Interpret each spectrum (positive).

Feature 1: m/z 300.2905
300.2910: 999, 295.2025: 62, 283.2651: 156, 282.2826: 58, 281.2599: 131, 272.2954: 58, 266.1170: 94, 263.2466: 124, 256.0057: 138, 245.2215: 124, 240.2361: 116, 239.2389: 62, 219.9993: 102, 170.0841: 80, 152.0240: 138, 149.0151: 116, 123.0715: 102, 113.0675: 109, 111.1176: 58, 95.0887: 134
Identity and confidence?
The ion is C18H38NO2+. Much of the strong signal is not assigned to this ion. It comes off at 5.5 min.

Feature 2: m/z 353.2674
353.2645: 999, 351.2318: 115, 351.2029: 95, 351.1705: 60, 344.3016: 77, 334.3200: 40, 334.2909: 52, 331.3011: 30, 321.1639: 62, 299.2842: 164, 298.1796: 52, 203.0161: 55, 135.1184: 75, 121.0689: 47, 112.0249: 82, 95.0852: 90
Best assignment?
Ion formula probably C19H38NaO4+. This ion alone may not settle the call. It comes off at 6.4 min.

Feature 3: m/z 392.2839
392.2877: 719 <precursor>, 390.2482: 106, 372.2934: 68, 372.1058: 88, 370.7098: 86, 346.0737: 66, 313.2030: 51, 310.3073: 74, 307.9880: 83, 279.9582: 63, 258.9495: 63, 254.9765: 74, 238.9731: 57, 230.9596: 51, 206.9857: 88, 204.0382: 51, 202.9589: 68, 189.1678: 100 <C11H25S+>, 146.9958: 54, 134.9459: 88, 128.0269: 63, 127.0249: 151, 126.0219: 999 <C2H8NO3S+>, 113.1348: 68, 111.1159: 108 <C8H15+>, 99.1170: 54 <C7H15+>, 93.0714: 66 <C7H9+>, 85.1025: 86 <C6H13+>
Best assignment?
Tentatively Tau-C18:0, CCCCCCCCCCCCCCCCCC(=O)NCCS(=O)(=O)O or a related isomer (C20H41NO4S, [M+H]+). It comes off at 5.6 min.
Ranked candidates for C20H41NO4S [M+H]+: Tau-C18:0, CCCCCCCCCCCCCCCCCC(=O)NCCS(=O)(=O)O 0.52; none of these 0.48

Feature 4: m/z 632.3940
632.3978: 999 <precursor>, 608.0501: 112, 575.9611: 78, 557.3714: 85, 547.1857: 87, 526.1993: 66, 504.3572: 107, 503.3657: 194, 503.3248: 98 <C30H47O4S+>, 478.3303: 107, 466.1956: 64, 441.1982: 85, 415.2151: 66, 408.2293: 64, 406.9398: 66, 400.3228: 146, 385.2047: 69, 372.2351: 71, 357.2938: 192, 234.0441: 96 <C8H12NO5S+>, 216.0365: 277, 204.0811: 80, 175.1555: 87, 161.0280: 69 <C6H9O3S+>, 131.0290: 87 <C4H7N2OS+>, 129.0656: 69 <C5H9N2O2+>, 123.0785: 64 <C3H11N2O3+>, 105.0003: 114 <C3H5O2S+>
Identity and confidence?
Likely formula C31H57N3O8S ([M+H]+, ion C31H58N3O8S+). A better scan would help confirm this. It comes off at 6.0 min.
Ranked candidates for C31H57N3O8S [M+H]+: CCCCCCCCCCCCCCCCCCOC(=O)CCSCC(NC(=O)CCC(N)C(=O)O)C(=O)NCC(=O)O (in silico) 0.18; none of these 0.82

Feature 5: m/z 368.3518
368.3534: 999 <precursor>, 366.3656: 48, 360.1227: 71, 347.9409: 48, 334.7385: 59, 329.2247: 48, 320.1432: 59, 319.2219: 50, 311.2506: 109, 311.1848: 52, 310.2838: 178, 309.2787: 728 <C20H37O2+>, 309.2228: 52, 295.1838: 69, 291.0223: 62, 287.2103: 62, 284.8895: 45, 271.9940: 45, 262.9839: 48, 255.9288: 71, 248.0256: 52, 231.7817: 83, 165.1368: 57, 158.9226: 43, 126.0909: 45 <C7H12NO+>, 125.0942: 57, 106.0479: 152, 97.1013: 88 <C7H13+>
Which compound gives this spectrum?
Ion formula probably C23H46NO2+. It comes off at 5.4 min.

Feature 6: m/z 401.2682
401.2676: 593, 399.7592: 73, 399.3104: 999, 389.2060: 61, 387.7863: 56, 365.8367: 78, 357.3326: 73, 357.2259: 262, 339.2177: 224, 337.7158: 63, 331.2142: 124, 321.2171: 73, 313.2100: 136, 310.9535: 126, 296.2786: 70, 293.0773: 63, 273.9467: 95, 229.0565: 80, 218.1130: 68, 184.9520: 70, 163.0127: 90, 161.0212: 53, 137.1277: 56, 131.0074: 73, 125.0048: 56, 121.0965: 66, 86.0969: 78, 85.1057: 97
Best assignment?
Ion formula probably C23H38NaO4+. This ion alone may not settle the call. Much of the strong signal is not assigned to this ion. It comes off at 5.8 min.

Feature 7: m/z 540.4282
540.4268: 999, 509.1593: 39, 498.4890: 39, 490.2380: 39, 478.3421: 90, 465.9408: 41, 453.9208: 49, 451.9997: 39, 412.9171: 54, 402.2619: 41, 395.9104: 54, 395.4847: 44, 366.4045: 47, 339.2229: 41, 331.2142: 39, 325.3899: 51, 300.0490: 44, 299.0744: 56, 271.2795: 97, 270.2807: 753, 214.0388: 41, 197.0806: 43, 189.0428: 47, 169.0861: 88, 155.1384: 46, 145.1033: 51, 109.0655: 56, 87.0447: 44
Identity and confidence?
Low-mass fragments fit 87.0447 C4H7O2+. Tentative formulas, best first: C31H58NO6+ (score 0.24, explains 43%). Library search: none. It comes off at 6.0 min.

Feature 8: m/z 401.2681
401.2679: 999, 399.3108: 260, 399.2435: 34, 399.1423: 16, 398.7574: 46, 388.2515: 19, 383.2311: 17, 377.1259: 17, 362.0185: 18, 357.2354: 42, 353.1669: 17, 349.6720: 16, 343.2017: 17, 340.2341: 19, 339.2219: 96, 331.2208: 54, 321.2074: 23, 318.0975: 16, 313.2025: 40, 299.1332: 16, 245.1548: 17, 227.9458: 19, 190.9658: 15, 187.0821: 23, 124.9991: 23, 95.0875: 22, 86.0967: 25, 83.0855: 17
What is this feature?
The ion is C23H38NaO4+. This ion alone may not settle the call. It comes off at 5.8 min.

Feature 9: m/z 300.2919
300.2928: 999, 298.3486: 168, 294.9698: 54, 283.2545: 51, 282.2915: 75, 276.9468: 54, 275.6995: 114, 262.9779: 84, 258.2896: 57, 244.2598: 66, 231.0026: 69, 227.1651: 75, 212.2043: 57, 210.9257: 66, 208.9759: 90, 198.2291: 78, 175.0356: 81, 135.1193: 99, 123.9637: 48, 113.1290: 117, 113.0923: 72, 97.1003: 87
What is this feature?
Ion formula probably C18H38NO2+. A better scan would help confirm this. It comes off at 5.5 min.

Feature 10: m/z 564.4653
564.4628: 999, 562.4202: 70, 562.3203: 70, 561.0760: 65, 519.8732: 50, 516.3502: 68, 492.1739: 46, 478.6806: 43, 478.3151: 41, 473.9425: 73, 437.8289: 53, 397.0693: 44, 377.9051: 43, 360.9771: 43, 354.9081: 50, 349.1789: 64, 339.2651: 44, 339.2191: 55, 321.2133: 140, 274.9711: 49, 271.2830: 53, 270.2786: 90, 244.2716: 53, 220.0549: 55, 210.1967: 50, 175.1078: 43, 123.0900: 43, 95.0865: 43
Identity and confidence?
Low-mass fragments fit 95.0865 C7H11+. No confident formula. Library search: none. It comes off at 5.5 min.

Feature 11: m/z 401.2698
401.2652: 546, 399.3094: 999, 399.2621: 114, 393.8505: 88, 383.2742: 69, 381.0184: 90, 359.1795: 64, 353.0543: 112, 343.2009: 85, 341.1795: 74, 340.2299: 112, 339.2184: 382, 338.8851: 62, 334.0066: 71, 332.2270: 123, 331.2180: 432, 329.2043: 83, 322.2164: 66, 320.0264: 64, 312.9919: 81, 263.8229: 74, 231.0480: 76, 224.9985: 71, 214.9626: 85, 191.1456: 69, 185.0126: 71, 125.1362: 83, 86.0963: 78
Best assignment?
Ion formula probably C23H38NaO4+. This ion alone may not settle the call. Much of the strong signal is not assigned to this ion. It comes off at 5.9 min.

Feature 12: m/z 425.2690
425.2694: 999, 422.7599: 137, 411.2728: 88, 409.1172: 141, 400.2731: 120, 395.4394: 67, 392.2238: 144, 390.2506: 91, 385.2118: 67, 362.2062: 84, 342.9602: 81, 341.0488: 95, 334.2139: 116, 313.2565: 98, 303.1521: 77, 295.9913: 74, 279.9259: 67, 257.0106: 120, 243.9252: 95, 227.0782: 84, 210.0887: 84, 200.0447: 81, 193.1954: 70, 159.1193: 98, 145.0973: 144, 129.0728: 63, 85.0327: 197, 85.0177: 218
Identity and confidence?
Ion formula probably C25H38NaO4+. This ion alone may not settle the call. It comes off at 5.7 min.

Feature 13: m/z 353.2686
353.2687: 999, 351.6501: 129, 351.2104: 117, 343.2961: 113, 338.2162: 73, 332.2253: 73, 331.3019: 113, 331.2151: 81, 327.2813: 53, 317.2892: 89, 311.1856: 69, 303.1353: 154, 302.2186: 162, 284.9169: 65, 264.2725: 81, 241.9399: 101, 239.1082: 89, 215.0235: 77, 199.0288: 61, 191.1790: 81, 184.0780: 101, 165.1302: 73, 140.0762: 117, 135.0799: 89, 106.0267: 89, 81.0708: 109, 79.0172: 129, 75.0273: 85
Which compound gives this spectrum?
The ion is C19H38NaO4+. This ion alone may not settle the call. It comes off at 6.4 min.

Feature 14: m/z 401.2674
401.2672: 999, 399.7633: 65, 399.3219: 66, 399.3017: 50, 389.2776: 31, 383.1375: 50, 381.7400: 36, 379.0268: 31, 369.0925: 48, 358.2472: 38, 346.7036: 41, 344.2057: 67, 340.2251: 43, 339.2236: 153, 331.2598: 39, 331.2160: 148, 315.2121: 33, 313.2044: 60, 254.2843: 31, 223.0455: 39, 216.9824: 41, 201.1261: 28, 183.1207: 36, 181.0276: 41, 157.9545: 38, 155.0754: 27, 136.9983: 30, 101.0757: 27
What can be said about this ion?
Ion formula probably C23H38NaO4+. This ion alone may not settle the call. It comes off at 5.7 min.

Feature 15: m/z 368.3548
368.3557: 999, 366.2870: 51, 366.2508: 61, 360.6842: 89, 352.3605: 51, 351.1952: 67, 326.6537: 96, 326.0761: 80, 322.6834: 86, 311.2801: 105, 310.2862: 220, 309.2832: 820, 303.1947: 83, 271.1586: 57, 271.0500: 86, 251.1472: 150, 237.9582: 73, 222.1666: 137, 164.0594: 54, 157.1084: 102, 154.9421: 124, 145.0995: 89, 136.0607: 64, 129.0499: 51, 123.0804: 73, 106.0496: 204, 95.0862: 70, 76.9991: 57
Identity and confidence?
Ion formula probably C23H46NO2+. A better scan would help confirm this. It comes off at 5.4 min.

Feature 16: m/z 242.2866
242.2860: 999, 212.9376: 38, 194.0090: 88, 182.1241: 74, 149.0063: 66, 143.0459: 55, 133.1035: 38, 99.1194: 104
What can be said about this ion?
Ion formula probably C16H36N+. A better scan would help confirm this. It comes off at 5.9 min.

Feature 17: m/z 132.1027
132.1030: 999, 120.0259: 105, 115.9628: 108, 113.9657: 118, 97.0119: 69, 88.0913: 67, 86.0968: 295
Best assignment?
The ion is C6H14NO2+. A better scan would help confirm this. It comes off at 6.0 min.

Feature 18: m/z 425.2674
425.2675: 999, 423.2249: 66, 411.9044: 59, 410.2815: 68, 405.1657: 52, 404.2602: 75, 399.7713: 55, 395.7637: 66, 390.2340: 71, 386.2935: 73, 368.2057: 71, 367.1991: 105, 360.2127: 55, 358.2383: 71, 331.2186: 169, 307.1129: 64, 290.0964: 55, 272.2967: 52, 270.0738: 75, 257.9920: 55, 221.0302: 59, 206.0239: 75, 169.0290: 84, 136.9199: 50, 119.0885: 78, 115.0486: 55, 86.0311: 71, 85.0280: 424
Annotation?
Ion formula probably C25H38NaO4+. This ion alone may not settle the call. It comes off at 5.7 min.

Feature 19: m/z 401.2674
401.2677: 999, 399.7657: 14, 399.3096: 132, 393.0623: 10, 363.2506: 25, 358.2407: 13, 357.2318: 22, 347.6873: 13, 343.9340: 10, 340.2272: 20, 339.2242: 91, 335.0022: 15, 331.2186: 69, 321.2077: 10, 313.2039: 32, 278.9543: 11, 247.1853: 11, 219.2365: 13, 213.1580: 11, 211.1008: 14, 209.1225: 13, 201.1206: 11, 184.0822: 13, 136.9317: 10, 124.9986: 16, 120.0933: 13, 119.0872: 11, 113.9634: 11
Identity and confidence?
Ion formula probably C23H38NaO4+. This ion alone may not settle the call. It comes off at 5.8 min.

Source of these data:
Organism: Mus musculus
Acquired on: Bruker impact HD (Q-TOF)
Time: embryonic day 17.5
Material: fetal brain
Study: Maternal and fetal metabolites during MIA (mouse) Streptomycin/control E17.5
